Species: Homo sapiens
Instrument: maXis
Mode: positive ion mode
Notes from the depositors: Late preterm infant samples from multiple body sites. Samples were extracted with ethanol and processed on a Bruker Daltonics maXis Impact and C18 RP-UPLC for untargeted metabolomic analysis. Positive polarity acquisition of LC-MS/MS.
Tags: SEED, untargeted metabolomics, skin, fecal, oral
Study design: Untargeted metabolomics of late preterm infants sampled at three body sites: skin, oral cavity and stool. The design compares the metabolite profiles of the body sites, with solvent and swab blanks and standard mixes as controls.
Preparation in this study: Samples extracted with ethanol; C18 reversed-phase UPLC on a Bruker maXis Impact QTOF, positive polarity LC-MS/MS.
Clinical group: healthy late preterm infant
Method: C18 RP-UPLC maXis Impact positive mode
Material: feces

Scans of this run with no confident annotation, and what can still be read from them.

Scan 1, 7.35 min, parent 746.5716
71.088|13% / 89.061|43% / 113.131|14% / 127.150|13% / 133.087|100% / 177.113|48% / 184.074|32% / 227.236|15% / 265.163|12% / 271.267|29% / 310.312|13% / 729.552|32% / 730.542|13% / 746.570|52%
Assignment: By mass alone: 127.150 C9H19+, 113.131 C8H17+, 89.061 C4H9O2+. Often a marker: 89.061 (polyethylene glycol unit); isomers are possible. Formula: undetermined. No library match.

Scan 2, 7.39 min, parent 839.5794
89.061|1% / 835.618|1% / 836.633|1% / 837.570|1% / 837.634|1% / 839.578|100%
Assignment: Tentative composition C41H84NaO15+. A better scan would help confirm this.

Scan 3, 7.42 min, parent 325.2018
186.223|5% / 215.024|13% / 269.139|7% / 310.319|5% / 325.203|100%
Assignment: Ion formula C16H30NaO5+; adduct and structure open. This ion alone may not settle the call.

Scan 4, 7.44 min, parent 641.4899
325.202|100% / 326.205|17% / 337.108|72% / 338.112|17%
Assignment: Tentative composition C33H69O11+. A better scan would help confirm this.

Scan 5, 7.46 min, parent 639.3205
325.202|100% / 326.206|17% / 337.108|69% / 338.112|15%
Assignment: Tentative formulas, best first: C36H47O10+, score 0.15. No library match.

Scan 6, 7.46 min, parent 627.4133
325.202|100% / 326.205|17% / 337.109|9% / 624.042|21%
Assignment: Tentative composition C32H60NaO10+. (p = 0.87)

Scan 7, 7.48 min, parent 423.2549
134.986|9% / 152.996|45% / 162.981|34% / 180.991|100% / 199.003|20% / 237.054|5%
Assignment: Tentatively dibutyl 2-dibutoxyphosphorylbutanedioate, CCCCOC(=O)CC(C(=O)OCCCC)P(=O)(OCCCC)OCCCC (C20H39O7P, [M+H]+). A better scan would help confirm this. (p = 0.57).
Ranked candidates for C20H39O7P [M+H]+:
- dibutyl 2-dibutoxyphosphorylbutanedioate, CCCCOC(=O)CC(C(=O)OCCCC)P(=O)(OCCCC)OCCCC 0.57
- not listed 0.43
Peaks:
- m/z 237.054 C8H14O6P+
- m/z 180.991 C4H6O6P+
- m/z 162.981 C4H4O5P+
- m/z 152.996 C3H6O5P+
- m/z 134.986 C3H4O4P+

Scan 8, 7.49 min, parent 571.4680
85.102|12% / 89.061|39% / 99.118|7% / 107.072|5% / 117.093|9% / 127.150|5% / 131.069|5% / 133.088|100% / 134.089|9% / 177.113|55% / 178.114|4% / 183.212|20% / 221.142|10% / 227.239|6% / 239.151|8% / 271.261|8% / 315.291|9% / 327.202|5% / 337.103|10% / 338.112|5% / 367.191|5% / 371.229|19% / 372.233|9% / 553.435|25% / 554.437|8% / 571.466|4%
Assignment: By mass alone: 99.118 C7H15+, 89.061 C4H9O2+, 85.102 C6H13+. Often a marker: 89.061 (polyethylene glycol unit); isomers are possible. Formula: undetermined. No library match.

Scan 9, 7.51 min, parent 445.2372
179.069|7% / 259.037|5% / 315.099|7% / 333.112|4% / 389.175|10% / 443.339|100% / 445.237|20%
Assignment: Tentative composition C20H39NaO7P+. Some main peaks are unassigned, so the spectrum may be mixed.

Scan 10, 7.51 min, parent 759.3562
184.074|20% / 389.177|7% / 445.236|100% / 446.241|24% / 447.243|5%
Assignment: Tentative formulas, best first: C40H55O14+, score 0.09. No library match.

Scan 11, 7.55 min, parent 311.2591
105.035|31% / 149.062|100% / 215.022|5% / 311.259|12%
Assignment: Tentative composition C19H35O3+. This ion alone may not settle the call. Some main peaks are unassigned, so the spectrum may be mixed.

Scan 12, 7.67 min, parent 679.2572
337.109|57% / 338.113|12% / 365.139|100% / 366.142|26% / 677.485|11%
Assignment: Tentative formulas, best first: C40H39O10+, score 0.12. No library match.

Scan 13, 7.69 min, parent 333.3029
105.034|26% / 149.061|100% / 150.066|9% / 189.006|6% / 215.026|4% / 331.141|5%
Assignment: Tentative composition C19H41O4+. A better scan would help confirm this.

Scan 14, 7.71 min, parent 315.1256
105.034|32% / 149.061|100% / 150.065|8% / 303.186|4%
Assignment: Likely Diethylene glycol dibenzoate, O=C(OCCOCCOC(=O)c1ccccc1)c1ccccc1 or a close isomer (C18H18O5, [M+H]+). (p = 0.89).
Ranked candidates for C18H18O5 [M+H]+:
- Diethylene glycol dibenzoate, O=C(OCCOCCOC(=O)c1ccccc1)c1ccccc1 0.42
- not listed 0.58
Peaks:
- m/z 149.061 C9H9O2+
- m/z 105.034 C7H5O+

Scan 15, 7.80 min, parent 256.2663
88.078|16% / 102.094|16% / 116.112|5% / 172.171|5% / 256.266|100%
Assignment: Ion formula C16H34NO+; adduct and structure open. A better scan would help confirm this.

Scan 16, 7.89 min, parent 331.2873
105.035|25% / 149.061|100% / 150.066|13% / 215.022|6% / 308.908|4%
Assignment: Ion formula C19H39O4+; adduct and structure open. A better scan would help confirm this.
